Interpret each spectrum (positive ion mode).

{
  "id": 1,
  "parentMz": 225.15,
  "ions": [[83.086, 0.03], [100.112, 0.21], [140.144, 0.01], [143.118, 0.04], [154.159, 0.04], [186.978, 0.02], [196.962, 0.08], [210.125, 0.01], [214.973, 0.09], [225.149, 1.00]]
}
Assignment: By mass alone: 83.086 C6H11+. RT = 8.5 min

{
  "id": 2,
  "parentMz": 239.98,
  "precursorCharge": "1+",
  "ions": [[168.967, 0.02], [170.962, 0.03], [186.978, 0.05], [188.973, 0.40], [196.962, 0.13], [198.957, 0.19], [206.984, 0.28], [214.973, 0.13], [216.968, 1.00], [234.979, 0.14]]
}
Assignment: Likely inorganic or metal-containing ion. RT = 8.5 min

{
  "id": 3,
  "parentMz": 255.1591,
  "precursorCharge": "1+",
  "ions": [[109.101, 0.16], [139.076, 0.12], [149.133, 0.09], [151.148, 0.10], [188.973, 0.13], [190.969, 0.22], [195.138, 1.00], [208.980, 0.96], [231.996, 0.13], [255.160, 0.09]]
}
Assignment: By mass alone: 151.148 C11H19+, 149.133 C11H17+, 109.101 C8H13+. RT = 8.5 min

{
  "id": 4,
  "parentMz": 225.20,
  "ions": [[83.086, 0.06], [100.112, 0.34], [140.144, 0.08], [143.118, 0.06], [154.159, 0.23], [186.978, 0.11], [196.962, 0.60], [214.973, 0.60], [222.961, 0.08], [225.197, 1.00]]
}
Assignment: No confident match or formula. RT = 8.5 min

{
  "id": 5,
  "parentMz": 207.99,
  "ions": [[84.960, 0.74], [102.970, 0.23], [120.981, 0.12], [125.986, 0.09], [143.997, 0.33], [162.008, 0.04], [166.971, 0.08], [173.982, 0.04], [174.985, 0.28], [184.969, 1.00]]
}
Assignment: Likely inorganic or metal-containing ion. RT = 8.5 min

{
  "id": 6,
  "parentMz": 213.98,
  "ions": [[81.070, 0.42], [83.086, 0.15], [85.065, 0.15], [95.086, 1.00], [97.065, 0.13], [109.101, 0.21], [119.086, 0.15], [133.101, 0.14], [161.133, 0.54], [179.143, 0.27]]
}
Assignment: Likely inorganic or metal-containing ion. A better scan would help confirm this. RT = 8.5 min

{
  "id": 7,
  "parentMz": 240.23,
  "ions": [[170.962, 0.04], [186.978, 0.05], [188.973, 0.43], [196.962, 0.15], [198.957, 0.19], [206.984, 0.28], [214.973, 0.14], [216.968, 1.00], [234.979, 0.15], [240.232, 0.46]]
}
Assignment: Likely inorganic or metal-containing ion. RT = 8.6 min

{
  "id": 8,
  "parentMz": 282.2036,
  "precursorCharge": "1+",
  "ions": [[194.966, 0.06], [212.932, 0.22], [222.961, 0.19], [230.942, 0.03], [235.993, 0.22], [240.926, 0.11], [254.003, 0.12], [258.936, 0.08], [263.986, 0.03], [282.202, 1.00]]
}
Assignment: Not annotated. RT = 8.6 min

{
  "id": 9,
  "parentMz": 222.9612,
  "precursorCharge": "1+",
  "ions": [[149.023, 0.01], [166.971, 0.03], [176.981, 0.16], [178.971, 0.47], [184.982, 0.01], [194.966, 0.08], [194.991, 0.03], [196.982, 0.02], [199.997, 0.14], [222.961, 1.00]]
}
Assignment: Likely inorganic or metal-containing ion. RT = 8.6 min

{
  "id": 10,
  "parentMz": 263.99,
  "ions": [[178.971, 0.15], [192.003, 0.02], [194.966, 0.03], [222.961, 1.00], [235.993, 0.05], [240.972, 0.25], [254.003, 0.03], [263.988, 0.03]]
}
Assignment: Likely inorganic or metal-containing ion. RT = 8.6 min

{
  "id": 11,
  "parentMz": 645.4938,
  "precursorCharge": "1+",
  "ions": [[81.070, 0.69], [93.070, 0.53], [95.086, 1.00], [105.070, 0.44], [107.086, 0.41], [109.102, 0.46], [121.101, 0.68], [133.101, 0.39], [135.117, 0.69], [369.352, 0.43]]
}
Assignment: By mass alone: 135.117 C10H15+, 133.101 C10H13+, 121.101 C9H13+, 109.102 C8H13+, 107.086 C8H11+, 105.070 C8H9+, 95.086 C7H11+, 93.070 C7H9+, 81.070 C6H9+. RT = 8.6 min

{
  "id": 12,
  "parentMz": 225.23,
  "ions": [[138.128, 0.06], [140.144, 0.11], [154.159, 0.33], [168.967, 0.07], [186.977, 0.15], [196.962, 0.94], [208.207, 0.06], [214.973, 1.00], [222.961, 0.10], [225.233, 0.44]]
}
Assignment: Unknown. RT = 8.7 min

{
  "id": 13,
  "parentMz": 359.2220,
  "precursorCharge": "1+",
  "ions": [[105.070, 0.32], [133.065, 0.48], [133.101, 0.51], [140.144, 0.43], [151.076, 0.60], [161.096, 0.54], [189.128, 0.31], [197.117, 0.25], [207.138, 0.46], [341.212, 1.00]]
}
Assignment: By mass alone: 140.144 C9H18N+, 133.101 C10H13+, 105.070 C8H9+. RT = 8.7 min

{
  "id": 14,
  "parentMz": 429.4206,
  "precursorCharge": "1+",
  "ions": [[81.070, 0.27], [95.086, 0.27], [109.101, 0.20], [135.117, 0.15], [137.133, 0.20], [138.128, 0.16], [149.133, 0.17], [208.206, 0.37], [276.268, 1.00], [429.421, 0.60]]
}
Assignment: By mass alone: 149.133 C11H17+, 138.128 C9H16N+, 137.133 C10H17+, 135.117 C10H15+, 109.101 C8H13+, 95.086 C7H11+, 81.070 C6H9+. RT = 8.7 min

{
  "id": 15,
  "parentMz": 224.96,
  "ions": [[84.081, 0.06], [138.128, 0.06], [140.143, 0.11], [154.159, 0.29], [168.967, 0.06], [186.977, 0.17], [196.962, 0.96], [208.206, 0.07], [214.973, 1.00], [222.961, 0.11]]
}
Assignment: Likely inorganic or metal-containing ion. A better scan would help confirm this. RT = 8.8 min

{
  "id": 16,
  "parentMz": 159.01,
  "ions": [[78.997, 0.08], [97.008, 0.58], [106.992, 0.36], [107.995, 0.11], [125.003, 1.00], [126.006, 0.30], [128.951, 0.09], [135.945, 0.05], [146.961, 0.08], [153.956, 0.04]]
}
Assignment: Reads as calcium adduct ion (CaC6H5N3+). RT = 8.8 min

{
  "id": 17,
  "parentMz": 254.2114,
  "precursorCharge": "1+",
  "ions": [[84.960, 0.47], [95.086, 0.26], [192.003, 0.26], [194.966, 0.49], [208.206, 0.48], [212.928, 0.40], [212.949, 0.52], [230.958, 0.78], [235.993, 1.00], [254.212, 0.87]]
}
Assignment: By mass alone: 95.086 C7H11+. RT = 8.8 min

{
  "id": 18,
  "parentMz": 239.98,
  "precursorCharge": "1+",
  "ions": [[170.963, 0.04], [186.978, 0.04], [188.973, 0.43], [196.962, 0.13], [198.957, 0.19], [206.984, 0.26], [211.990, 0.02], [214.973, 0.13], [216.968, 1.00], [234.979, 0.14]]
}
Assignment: Likely inorganic or metal-containing ion. RT = 8.8 min

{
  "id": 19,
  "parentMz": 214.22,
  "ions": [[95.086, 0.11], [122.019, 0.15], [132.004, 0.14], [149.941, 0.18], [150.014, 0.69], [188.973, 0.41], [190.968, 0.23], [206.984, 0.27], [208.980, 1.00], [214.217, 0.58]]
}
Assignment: Unassigned. RT = 8.8 min

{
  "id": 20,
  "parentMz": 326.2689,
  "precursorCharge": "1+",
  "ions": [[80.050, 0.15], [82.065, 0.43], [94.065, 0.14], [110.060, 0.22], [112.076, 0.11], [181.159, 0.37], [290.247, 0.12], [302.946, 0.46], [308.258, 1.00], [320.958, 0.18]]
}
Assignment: By mass alone: 112.076 C6H10NO+, 110.060 C6H8NO+, 94.065 C6H8N+, 82.065 C5H8N+, 80.050 C5H6N+. RT = 8.9 min

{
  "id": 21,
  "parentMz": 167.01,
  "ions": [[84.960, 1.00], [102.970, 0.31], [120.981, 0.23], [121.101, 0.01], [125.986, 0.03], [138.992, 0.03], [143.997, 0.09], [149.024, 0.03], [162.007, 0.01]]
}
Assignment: Reads as calcium adduct ion (CaC3H8N2O2Na+). RT = 8.9 min

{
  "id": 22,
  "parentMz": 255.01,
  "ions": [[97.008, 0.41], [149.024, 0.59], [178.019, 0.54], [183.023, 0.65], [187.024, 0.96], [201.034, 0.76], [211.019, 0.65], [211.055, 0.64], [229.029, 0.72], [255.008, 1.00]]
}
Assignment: Reads as calcium adduct ion (CaC14H8ONa+). RT = 8.9 min

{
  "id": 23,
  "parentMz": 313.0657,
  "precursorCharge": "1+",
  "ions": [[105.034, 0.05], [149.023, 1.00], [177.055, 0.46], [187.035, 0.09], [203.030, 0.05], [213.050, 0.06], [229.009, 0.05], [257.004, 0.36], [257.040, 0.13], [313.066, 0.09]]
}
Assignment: Unassigned. RT = 8.9 min

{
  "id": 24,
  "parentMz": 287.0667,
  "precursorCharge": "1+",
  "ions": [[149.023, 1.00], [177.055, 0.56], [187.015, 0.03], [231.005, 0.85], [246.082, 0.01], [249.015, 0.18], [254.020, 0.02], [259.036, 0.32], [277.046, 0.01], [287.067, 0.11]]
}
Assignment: Not annotated. RT = 8.9 min

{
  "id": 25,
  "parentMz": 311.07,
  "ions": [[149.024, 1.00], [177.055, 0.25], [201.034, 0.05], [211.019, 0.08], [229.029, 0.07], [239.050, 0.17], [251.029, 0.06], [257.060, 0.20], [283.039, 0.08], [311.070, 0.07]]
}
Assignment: Reads as calcium adduct ion (CaC15H15N2O3+). RT = 8.9 min

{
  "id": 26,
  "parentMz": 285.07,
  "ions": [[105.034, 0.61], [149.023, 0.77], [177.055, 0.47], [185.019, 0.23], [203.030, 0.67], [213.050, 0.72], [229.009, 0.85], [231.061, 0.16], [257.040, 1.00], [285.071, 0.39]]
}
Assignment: Reads as calcium adduct ion (CaC9H17N4O2S+). RT = 8.9 min

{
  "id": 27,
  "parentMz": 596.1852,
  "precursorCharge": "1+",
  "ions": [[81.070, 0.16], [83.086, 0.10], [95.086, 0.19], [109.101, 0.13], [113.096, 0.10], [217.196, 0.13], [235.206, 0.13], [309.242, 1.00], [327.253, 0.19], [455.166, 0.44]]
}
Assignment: By mass alone: 113.096 C7H13O+, 109.101 C8H13+, 95.086 C7H11+, 83.086 C6H11+, 81.070 C6H9+. RT = 9.0 min

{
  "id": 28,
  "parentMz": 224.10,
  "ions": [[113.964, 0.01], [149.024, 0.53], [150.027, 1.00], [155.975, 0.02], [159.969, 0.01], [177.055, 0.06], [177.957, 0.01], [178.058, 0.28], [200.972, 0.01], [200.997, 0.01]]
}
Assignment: Composition C12H15O4+; not identified further. The selected precursor is its M+1 isotope peak. RT = 9.0 min

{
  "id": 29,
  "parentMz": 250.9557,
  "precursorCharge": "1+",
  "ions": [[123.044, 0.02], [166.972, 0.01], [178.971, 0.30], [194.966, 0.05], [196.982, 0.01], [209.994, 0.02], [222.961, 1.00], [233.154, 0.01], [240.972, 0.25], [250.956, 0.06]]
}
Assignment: Likely inorganic or metal-containing ion. RT = 9.0 min

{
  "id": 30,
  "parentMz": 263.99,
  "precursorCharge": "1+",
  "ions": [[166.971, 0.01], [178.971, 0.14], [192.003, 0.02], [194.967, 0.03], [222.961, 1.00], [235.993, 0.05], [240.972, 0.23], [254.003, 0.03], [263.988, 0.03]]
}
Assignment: Likely inorganic or metal-containing ion. RT = 9.0 min

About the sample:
Organism listed for the study: Pseudonitzschia
Acquired on: Q-Exactive
Material: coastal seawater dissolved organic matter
Setting: coastal seawater site
Extract: unfiltered
Project: Pseudonitzschia Metabolomes
